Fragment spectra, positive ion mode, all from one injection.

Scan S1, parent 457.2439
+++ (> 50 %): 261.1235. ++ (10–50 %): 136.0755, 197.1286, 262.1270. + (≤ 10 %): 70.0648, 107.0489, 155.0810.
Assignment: Tentatively Mabetailiamide, CC(C)C1NC(=O)C2CCCN2C(=O)C(Cc2ccc(O)cc2)NC(=O)C2CCCN2C1=O or a related isomer (C24H32N4O5, [M+H]+). Likely class: Carboxylic acids and derivatives. Elutes at 113 s.
Fragment ions: 261.1235 = C14H17N2O3+ | 197.1286 = C10H17N2O2+ | 155.0810 = C7H11N2O2+ | 136.0755 = C8H10NO+ | 107.0489 = C7H7O+ | 70.0648 = C4H8N+
Possible structures for C24H32N4O5 [M+H]+ (probability): 0.60 Mabetailiamide, CC(C)C1NC(=O)C2CCCN2C(=O)C(Cc2ccc(O)cc2)NC(=O)C2CCCN2C1=O | 0.40 not listed

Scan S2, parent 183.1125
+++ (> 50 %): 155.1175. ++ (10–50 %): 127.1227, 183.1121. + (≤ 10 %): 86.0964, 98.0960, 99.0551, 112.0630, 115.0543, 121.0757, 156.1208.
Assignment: C9H15N2O2+; most likely C9H14N2O2 as [M+H]+. No structure assigned. Elutes at 184 s.
Fragment ions: 183.1121 = C9H15N2O2+ (precursor) | 155.1175 = C8H15N2O+ (loss of CO) | 127.1227 = C7H15N2+ (loss of C2O2) | 121.0757 = C7H9N2+ (loss of C2H6O2) | 99.0551 = C4H7N2O+ (loss of C5H8O) | 98.0960 = C6H12N+ (loss of C3H3NO2) | 86.0964 = C5H12N+ (loss of C4H3NO2)
Possible structures for C9H14N2O2 [M+H]+ (probability): 0.25 Cyclo(dehydroala-Leu), C=C1NC(=O)C(CC(C)C)NC1=O | 0.04 Brevibactin B, CC=C1NC(=O)C(C(C)C)NC1=O | 0.71 not listed

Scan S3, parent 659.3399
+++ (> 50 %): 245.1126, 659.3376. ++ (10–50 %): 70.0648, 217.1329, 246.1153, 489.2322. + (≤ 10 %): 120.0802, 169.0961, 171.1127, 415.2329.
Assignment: [M+H]+ of C32H46N6O9; probably CC(NC(=O)C(N)C(C)C)C(=O)N1CCCC1C(=O)NC(Cc1ccccc1)C(=O)N1CCCC1C(=O)NC(CCC(=O)O)C(=O)O or a near isomer. Likely class: Carboxylic acids and derivatives. Elutes at 262 s.
Fragment ions: 659.3376 = C32H47N6O9+ (precursor) | 489.2322 = C24H33N4O7+ | 245.1126 = C10H17N2O5+ | 217.1329 = C13H17N2O+ | 171.1127 = C8H15N2O2+ | 169.0961 = C8H13N2O2+ | 120.0802 = C8H10N+ | 70.0648 = C4H8N+
Possible structures for C32H46N6O9 [M+H]+ (probability): 0.72 CC(NC(=O)C(N)C(C)C)C(=O)N1CCCC1C(=O)NC(Cc1ccccc1)C(=O)N1CCCC1C(=O)NC(CCC(=O)O)C(=O)O | 0.28 not listed

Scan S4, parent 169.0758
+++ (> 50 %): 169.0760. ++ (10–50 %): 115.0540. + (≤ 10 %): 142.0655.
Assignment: Tentatively Norharman, c1ccc2c(c1)[nH]c1cnccc12 (C11H8N2, [M+H]+). Likely class: Indoles and derivatives. Elutes at 191 s.
Fragment ions: 169.0760 = C11H9N2+ (precursor) | 142.0655 = C10H8N+ (loss of HCN) | 115.0540 = C9H7+ (loss of C2H2N2)
Possible structures for C11H8N2 [M+H]+ (probability): 0.54 Norharman, c1ccc2c(c1)[nH]c1cnccc12 | 0.04 5-Carboline, c1ccc2c(c1)[nH]c1ccncc12 | 0.42 not listed

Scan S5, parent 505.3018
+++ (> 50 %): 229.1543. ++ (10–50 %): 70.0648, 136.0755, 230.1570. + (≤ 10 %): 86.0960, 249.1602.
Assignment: Tentatively CCC(C)C(NC(=O)C1CCCN1C(=O)C(NC(=O)C(N)Cc1ccc(O)cc1)C(C)CC)C(=O)O or a related isomer (C26H40N4O6, [M+H]+). Elutes at 287 s.
Fragment ions: 249.1602 = C14H21N2O2+ | 229.1543 = C11H21N2O3+ | 136.0755 = C8H10NO+ | 86.0960 = C5H12N+ | 70.0648 = C4H8N+

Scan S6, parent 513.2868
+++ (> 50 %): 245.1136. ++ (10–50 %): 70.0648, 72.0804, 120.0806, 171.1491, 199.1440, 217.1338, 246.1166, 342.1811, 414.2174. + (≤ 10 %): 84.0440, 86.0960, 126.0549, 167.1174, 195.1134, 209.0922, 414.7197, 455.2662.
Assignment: By mass alone: 171.1491 C9H19N2O+, 120.0806 C8H10N+, 84.0440 C4H6NO+, 72.0804 C4H10N+, 70.0648 C4H8N+. Possible markers: 120.0806 (phenylalanine immonium), 70.0648 (proline immonium). No formula scored well. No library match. Elutes at 342 s.

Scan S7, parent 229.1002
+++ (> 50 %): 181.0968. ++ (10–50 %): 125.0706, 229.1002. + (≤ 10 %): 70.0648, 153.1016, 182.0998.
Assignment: Tentatively cyclo(methionylpropyl), CSCCC1NC(=O)C2CCCN2C1=O or a related isomer (C10H16N2O2S, [M+H]+). Elutes at 139 s.
Fragment ions: 229.1002 = C10H17N2O2S+ (precursor) | 181.0968 = C9H13N2O2+ (loss of CH4S) | 153.1016 = C8H13N2O+ (loss of C2H4OS) | 125.0706 = C6H9N2O+ | 70.0648 = C4H8N+
Possible structures for C10H16N2O2S [M+H]+ (probability): 0.60 cyclo(methionylpropyl), CSCCC1NC(=O)C2CCCN2C1=O | 0.40 not listed

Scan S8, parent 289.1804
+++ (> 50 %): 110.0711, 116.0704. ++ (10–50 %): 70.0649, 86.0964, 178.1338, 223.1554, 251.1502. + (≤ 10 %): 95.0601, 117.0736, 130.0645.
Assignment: By mass alone: 110.0711 C5H8N3+, 86.0964 C5H12N+, 70.0649 C4H8N+. Possible markers: 110.0711 (histidine immonium), 86.0964 (leucine or isoleucine immonium), 70.0649 (proline immonium). No formula scored well. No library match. Elutes at 267 s.

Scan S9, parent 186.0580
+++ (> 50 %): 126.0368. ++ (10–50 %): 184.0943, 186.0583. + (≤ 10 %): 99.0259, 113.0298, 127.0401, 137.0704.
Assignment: Likely CC(=O)OCCc1scnc1C (C8H11NO2S, [M+H]+). Elutes at 192 s.
Fragment ions: 186.0583 = C8H12NO2S+ (precursor) | 126.0368 = C6H8NS+ (loss of C2H4O2) | 99.0259 = C5H7S+ (loss of C3H5NO2)
Possible structures for C8H11NO2S [M+H]+ (probability): 0.78 CC(=O)OCCc1scnc1C | 0.22 not listed

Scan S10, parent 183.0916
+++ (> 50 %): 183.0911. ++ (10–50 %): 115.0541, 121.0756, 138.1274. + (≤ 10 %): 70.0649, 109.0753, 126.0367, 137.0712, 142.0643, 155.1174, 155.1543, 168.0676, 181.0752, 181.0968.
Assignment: Likely Harman, Cc1nccc2c1[nH]c1ccccc12 (C12H10N2, [M+H]+). Elutes at 197 s.

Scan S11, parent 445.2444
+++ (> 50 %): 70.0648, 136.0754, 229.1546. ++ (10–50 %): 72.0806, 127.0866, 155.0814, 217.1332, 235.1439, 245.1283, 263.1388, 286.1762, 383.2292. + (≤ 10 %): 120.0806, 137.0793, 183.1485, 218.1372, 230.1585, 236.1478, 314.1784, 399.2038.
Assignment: By mass alone: 155.0814 C7H11N2O2+, 136.0754 C8H10NO+, 127.0866 C6H11N2O+, 120.0806 C8H10N+, 72.0806 C4H10N+, 70.0648 C4H8N+. Possible markers: 136.0754 (tyrosine immonium), 70.0648 (proline immonium). Ranked ion formulas (unconfirmed): C23H33N4O5+, score 0.36. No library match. Elutes at 369 s.

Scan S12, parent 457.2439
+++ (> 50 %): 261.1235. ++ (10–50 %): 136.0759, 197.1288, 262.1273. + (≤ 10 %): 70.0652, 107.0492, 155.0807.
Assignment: Tentatively Mabetailiamide, CC(C)C1NC(=O)C2CCCN2C(=O)C(Cc2ccc(O)cc2)NC(=O)C2CCCN2C1=O or a related isomer (C24H32N4O5, [M+H]+). Likely class: Carboxylic acids and derivatives. Elutes at 69 s.
Fragment ions: 261.1235 = C14H17N2O3+ | 197.1288 = C10H17N2O2+ | 155.0807 = C7H11N2O2+ | 136.0759 = C8H10NO+ | 107.0492 = C7H7O+ | 70.0652 = C4H8N+
Possible structures for C24H32N4O5 [M+H]+ (probability): 0.60 Mabetailiamide, CC(C)C1NC(=O)C2CCCN2C(=O)C(Cc2ccc(O)cc2)NC(=O)C2CCCN2C1=O | 0.40 not listed

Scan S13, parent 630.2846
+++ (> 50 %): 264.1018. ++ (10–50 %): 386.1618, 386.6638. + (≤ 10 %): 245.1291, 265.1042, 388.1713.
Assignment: Ranked ion formulas (unconfirmed): C32H44N3O8S+, score 0.12. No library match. Elutes at 250 s.

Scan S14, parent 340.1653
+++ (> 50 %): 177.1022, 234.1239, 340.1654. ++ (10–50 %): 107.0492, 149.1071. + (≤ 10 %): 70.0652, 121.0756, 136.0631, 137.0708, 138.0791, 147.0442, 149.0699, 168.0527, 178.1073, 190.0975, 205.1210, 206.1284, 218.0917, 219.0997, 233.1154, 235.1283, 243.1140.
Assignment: Tentative composition C19H22N3O3+. A better scan would help confirm this. Elutes at 319 s.
Fragment ions: 340.1654 = C19H22N3O3+ (precursor) | 234.1239 = C12H16N3O2+ | 233.1154 = C12H15N3O2+• | 219.0997 = C11H13N3O2+• | 218.0917 = C11H12N3O2+ | 206.1284 = C11H16N3O+ | 190.0975 = C10H12N3O+ | 177.1022 = C10H13N2O+ | 149.1071 = C9H13N2+ | 149.0699 = C8H9N2O+ | 147.0442 = C9H7O2+ | 137.0708 = C7H9N2O+ | 136.0631 = C7H8N2O+• | 121.0756 = C7H9N2+ | 107.0492 = C7H7O+ | 70.0652 = C4H8N+

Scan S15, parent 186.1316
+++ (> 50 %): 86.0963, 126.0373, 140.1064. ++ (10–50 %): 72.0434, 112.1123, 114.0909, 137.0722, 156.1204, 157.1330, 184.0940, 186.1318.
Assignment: C9H17N2O2+; most likely C9H16N2O2 as [M+H]+. No structure assigned. The selected precursor is its M+1 isotope peak. Elutes at 158 s.

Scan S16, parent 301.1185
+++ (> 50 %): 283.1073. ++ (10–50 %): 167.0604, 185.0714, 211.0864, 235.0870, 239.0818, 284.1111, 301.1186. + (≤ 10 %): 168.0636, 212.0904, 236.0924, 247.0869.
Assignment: Tentatively 3,4,5-trihydroxy-1-(9H-pyrido[3,4-b]indol-1-yl)pentan-1-one, O=C(CC(O)C(O)CO)c1nccc2c1[nH]c1ccccc12 (C16H16N2O4, [M+H]+). Likely class: Harmala alkaloids. Elutes at 217 s.
Fragment ions: 301.1186 = C16H17N2O4+ (precursor) | 283.1073 = C16H15N2O3+ (loss of H2O) | 247.0869 = C16H11N2O+ (loss of 3 H2O) | 239.0818 = C14H11N2O2+ (loss of C2H6O2) | 235.0870 = C15H11N2O+ (loss of CH6O3) | 211.0864 = C13H11N2O+ (loss of C3H6O3) | 185.0714 = C11H9N2O+ | 167.0604 = C11H7N2+
Possible structures for C16H16N2O4 [M+H]+ (probability): 0.56 3,4,5-trihydroxy-1-(9H-pyrido[3,4-b]indol-1-yl)pentan-1-one, O=C(CC(O)C(O)CO)c1nccc2c1[nH]c1ccccc12 | 0.44 not listed

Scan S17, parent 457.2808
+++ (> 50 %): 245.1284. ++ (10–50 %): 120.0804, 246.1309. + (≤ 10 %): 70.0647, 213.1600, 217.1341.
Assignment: By mass alone: 120.0804 C8H10N+, 70.0647 C4H8N+. Ranked ion formulas (unconfirmed): C25H37N4O4+, score 0.30. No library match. Elutes at 253 s.

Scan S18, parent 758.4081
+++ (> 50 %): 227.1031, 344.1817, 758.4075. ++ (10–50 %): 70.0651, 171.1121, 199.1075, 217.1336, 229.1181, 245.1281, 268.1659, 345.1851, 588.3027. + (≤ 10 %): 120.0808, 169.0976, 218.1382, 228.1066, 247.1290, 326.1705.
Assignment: C37H56N7O10+; most likely C37H55N7O10 as [M+H]+. No structure assigned. Likely class: Carboxylic acids and derivatives. Elutes at 320 s.
Fragment ions: 758.4075 = C37H56N7O10+ (precursor) | 588.3027 = C29H42N5O8+ | 326.1705 = C15H24N3O5+ | 268.1659 = C13H22N3O3+ | 245.1281 = C14H17N2O2+ | 229.1181 = C10H17N2O4+ | 217.1336 = C13H17N2O+ | 199.1075 = C9H15N2O3+ | 171.1121 = C8H15N2O2+ | 169.0976 = C8H13N2O2+ | 120.0808 = C8H10N+ | 70.0651 = C4H8N+
Possible structures for C37H55N7O10 [M+H]+ (probability): 0.22 CC(NC(=O)C(N)C(C)C)C(=O)N1CCCC1C(=O)NC(Cc1ccccc1)C(=O)N1CCCC1C(=O)NC(CCC(=O)O)C(=O)NC(C(=O)O)C(C)C (in silico) | 0.78 not listed

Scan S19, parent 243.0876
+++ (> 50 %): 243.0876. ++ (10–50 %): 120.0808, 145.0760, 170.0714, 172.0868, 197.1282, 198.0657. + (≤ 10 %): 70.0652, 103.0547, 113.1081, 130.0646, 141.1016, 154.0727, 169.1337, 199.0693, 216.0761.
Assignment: lumichrome, Cc1cc2nc3[nH]c(=O)[nH]c(=O)c3nc2cc1C; C12H10N4O2, [M+H]+. No standard was run. Likely class: Pteridines and derivatives. Elutes at 281 s.
Fragment ions: 243.0876 = C12H11N4O2+ (precursor) | 216.0761 = C11H10N3O2+ (loss of HCN) | 198.0657 = C11H8N3O+ (loss of CH3NO) | 172.0868 = C10H10N3+ (loss of C2HNO2) | 170.0714 = C10H8N3+ (loss of C2H3NO2) | 145.0760 = C9H9N2+ (loss of C3H2N2O2) | 130.0646 = C9H8N+ | 103.0547 = C8H7+
Possible structures for C12H10N4O2 [M+H]+ (probability): 0.96 lumichrome, Cc1cc2nc3[nH]c(=O)[nH]c(=O)c3nc2cc1C | 0.04 not listed

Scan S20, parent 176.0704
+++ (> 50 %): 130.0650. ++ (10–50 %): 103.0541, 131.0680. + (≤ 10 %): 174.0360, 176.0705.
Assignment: Likely Indole-3-acetic acid, O=C(O)Cc1c[nH]c2ccccc12 (C10H9NO2, [M+H]+). Likely class: Indoles and derivatives. Elutes at 285 s.
Fragment ions: 176.0705 = C10H10NO2+ (precursor) | 130.0650 = C9H8N+ indolylmethyl (quinolinium) | 103.0541 = C8H7+ (loss of C2H3NO2)
Possible structures for C10H9NO2 [M+H]+ (probability): 0.71 Indole-3-acetic acid, O=C(O)Cc1c[nH]c2ccccc12 | 0.29 not listed

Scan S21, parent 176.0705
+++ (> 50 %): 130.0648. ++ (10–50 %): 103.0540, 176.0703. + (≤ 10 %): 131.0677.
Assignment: Likely Indole-3-acetic acid, O=C(O)Cc1c[nH]c2ccccc12 (C10H9NO2, [M+H]+). Likely class: Indoles and derivatives. Elutes at 253 s.
Fragment ions: 176.0703 = C10H10NO2+ (precursor) | 130.0648 = C9H8N+ indolylmethyl (quinolinium) | 103.0540 = C8H7+ (loss of C2H3NO2)
Possible structures for C10H9NO2 [M+H]+ (probability): 0.71 Indole-3-acetic acid, O=C(O)Cc1c[nH]c2ccccc12 | 0.29 not listed

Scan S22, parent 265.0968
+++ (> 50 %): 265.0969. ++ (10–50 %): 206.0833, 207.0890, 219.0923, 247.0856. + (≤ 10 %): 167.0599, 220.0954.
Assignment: Likely Perlolyrine, OCc1ccc(-c2nccc3c2[nH]c2ccccc23)o1 (C16H12N2O2, [M+H]+). Elutes at 282 s.
Fragment ions: 265.0969 = C16H13N2O2+ (precursor) | 247.0856 = C16H11N2O+ (loss of H2O) | 219.0923 = C15H11N2+ (loss of CH2O2) | 206.0833 = C14H10N2+• | 167.0599 = C11H7N2+ (loss of C5H6O2)
Possible structures for C16H12N2O2 [M+H]+ (probability): 0.73 Perlolyrine, OCc1ccc(-c2nccc3c2[nH]c2ccccc23)o1 | 0.27 not listed

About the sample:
Source: Burkholderia
Mass spectrometer: impact
Sample: time: 24 h; extract: ethyl acetate; medium: LB
Dataset: Burkholderia trimethoprim LB
Repository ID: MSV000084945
